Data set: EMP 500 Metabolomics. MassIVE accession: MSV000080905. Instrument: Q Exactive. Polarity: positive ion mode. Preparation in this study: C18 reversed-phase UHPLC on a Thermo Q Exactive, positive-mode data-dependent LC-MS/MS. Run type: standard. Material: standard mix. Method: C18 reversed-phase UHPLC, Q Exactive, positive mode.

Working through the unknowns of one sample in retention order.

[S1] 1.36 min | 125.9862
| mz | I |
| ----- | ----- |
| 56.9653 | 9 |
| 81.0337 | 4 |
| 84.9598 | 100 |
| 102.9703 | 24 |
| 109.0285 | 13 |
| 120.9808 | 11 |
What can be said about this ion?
Likely calcium adduct ion: CaC3H4NO2+.

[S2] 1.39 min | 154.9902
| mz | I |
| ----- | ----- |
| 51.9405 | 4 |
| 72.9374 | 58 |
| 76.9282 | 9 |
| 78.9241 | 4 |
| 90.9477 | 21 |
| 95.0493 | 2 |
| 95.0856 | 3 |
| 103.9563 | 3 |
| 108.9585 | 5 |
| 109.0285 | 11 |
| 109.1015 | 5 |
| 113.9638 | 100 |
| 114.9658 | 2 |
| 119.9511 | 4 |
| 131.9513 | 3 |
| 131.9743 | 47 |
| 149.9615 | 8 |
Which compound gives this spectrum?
Reads as inorganic or metal-containing ion.

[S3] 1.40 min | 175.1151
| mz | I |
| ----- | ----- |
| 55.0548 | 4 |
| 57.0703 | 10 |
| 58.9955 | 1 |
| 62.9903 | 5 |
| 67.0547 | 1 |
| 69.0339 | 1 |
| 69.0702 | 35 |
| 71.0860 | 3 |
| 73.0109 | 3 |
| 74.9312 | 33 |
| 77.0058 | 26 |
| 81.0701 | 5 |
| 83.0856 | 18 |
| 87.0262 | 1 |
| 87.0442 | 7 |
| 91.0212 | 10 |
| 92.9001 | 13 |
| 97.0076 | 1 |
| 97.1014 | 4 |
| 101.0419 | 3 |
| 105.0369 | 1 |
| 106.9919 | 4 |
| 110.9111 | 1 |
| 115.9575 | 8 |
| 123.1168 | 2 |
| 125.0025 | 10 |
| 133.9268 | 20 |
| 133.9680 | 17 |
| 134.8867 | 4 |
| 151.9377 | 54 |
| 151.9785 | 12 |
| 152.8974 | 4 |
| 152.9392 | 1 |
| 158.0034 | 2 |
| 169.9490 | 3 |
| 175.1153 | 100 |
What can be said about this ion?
Ion formula probably C9H19OS+.

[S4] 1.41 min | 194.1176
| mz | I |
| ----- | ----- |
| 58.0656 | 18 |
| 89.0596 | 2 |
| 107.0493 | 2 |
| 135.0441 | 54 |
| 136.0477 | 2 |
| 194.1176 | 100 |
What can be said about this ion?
C11H16NO2+; most likely C11H16NO2 as [M]+. No structure assigned.
Peak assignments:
  58.0656 C3H8N+
  107.0493 C7H7O+
  135.0441 C8H7O2+
  194.1176 C11H16NO2+ precursor
Ranked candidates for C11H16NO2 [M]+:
  (4-carboxyphenyl)methyl-trimethylazanium, C[N+](C)(C)Cc1ccc(C(=O)O)cc1 (57%)
  (3-carboxyphenyl)methyl-trimethylazanium, C[N+](C)(C)Cc1cccc(C(=O)O)c1 (6%)
  something else (37%)

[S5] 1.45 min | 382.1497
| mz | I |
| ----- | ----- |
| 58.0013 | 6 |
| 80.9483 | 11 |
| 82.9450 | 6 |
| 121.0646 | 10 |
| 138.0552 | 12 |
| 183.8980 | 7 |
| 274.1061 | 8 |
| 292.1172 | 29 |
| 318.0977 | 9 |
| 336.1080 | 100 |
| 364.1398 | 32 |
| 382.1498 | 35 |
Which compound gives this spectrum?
C18H24NO8+; most likely C18H23NO8 as [M+H]+. No structure assigned.
Peak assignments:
  121.0646 C8H9O+
  138.0552 C7H8NO2+
  292.1172 C15H18NO5+
  318.0977 C16H16NO6+
  336.1080 C16H18NO7+
  364.1398 C18H22NO7+
  382.1498 C18H24NO8+ precursor

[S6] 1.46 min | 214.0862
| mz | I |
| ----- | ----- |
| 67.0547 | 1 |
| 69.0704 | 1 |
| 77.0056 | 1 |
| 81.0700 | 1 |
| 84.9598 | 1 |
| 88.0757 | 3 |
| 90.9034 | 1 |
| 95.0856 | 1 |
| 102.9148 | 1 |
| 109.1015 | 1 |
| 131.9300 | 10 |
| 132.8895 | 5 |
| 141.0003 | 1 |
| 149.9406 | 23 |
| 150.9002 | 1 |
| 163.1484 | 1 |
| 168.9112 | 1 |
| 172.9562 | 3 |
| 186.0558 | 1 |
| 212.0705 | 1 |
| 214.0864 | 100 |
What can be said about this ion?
Reads as inorganic or metal-containing ion. This scan alone may not settle the call.

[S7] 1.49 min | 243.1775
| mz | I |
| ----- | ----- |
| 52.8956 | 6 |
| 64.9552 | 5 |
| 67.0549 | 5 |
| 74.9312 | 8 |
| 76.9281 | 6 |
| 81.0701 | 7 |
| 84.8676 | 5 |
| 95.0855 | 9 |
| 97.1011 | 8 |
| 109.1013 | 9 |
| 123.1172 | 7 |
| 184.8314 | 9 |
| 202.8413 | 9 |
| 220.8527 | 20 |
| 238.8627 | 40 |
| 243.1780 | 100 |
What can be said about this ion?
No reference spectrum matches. No formula scored well. By mass alone: 123.1172 C9H15+, 109.1013 C8H13+, 97.1011 C7H13+, 95.0855 C7H11+, 81.0701 C6H9+, 67.0549 C5H7+.

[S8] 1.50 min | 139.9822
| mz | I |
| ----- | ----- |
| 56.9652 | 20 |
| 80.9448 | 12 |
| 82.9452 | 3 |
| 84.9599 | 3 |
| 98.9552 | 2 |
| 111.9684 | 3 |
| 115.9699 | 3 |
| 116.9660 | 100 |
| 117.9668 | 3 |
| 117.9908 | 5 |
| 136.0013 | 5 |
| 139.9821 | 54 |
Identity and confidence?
Reads as inorganic or metal-containing ion.

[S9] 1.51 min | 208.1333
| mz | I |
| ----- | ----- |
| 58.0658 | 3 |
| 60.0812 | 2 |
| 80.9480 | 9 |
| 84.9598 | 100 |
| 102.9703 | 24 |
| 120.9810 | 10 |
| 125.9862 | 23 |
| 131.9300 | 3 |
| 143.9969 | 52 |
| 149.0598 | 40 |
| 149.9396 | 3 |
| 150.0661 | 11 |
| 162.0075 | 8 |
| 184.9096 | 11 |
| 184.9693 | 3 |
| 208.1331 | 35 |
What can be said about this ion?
Ion formula probably C12H18NO2+. Much of the strong signal is not assigned to this ion.

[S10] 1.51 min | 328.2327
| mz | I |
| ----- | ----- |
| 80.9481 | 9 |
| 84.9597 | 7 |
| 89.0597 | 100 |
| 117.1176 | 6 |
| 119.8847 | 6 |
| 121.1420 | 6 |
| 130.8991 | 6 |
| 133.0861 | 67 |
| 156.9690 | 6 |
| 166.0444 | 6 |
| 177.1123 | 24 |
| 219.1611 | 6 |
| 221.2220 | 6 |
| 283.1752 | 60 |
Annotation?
[M+NH4]+ of C14H30O7; best candidate, uncertain: CCOCCOCCOCCOCCOCCOCCO. Class: Organooxygen compounds.
Peak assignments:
  89.0597 C4H9O2+
  133.0861 C6H13O3+
  177.1123 C8H17O4+
  283.1752 C12H27O7+
Ranked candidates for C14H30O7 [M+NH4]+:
  CCOCCOCCOCCOCCOCCOCCO (61%)
  something else (39%)

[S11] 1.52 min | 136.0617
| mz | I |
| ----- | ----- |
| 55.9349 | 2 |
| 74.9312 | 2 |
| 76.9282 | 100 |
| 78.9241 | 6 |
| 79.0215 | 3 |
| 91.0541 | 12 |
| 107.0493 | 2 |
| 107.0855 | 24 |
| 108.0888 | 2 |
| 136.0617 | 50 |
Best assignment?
Ion formula probably C5H6N5+. Much of the strong signal is not assigned to this ion.

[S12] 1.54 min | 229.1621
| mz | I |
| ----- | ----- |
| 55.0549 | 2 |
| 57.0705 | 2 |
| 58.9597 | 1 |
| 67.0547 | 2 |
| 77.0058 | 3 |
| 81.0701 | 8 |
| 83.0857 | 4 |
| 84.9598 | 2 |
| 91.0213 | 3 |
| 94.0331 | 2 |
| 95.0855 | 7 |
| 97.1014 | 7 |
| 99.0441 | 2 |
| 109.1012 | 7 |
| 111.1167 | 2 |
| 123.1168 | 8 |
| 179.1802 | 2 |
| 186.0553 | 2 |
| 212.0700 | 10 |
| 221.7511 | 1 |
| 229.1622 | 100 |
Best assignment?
C13H25OS+; most likely C13H24OS as [M+H]+. No structure assigned.
Peak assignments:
  55.0549 C4H7+
  57.0705 C4H9+
  67.0547 C5H7+
  77.0058 C2H5OS+
  81.0701 C6H9+
  83.0857 C6H11+
  91.0213 C3H7OS+
  95.0855 C7H11+
  97.1014 C7H13+
  109.1012 C8H13+
  111.1167 C8H15+
  123.1168 C9H15+
  179.1802 C13H23+
  229.1622 C13H25OS+ precursor

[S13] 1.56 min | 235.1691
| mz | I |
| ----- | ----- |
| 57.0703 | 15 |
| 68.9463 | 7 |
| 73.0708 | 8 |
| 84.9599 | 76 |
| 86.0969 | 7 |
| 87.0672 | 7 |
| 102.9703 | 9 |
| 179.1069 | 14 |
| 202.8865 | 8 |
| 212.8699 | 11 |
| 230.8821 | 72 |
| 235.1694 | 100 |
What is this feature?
Ion formula probably C15H23O2+. Much of the strong signal is not assigned to this ion.

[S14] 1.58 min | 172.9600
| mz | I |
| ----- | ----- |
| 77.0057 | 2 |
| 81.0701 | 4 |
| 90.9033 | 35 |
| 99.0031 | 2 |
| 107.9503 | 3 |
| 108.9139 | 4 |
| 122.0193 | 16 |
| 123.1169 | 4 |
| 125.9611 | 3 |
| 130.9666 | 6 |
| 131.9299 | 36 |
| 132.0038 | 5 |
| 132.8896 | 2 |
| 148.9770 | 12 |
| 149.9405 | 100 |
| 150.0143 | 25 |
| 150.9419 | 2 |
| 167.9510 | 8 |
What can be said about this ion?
Reads as inorganic or metal-containing ion.

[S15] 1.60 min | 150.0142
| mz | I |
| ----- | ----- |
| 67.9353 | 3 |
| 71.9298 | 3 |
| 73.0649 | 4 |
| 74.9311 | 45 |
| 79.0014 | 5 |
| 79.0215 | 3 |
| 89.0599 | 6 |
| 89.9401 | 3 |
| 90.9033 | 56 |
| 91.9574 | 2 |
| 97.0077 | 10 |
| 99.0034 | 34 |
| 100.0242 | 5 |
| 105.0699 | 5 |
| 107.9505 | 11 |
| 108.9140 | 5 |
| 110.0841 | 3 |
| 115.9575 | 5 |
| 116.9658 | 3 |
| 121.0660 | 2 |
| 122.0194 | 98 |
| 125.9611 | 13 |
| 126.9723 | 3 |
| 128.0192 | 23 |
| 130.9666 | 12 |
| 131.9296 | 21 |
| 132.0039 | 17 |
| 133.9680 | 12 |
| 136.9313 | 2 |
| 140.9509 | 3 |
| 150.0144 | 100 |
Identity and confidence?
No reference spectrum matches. No formula scored well. Precursor loses H2O to 132.0039, CO to 122.0194.

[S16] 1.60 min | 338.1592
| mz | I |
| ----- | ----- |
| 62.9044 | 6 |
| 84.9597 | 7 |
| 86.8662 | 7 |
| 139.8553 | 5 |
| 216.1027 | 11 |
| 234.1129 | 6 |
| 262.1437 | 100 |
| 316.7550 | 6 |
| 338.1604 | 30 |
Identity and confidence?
Ion formula probably C17H24NO6+.
Peak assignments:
  216.1027 C13H14NO2+
  234.1129 C13H16NO3+
  262.1437 C15H20NO3+
  338.1604 C17H24NO6+ precursor
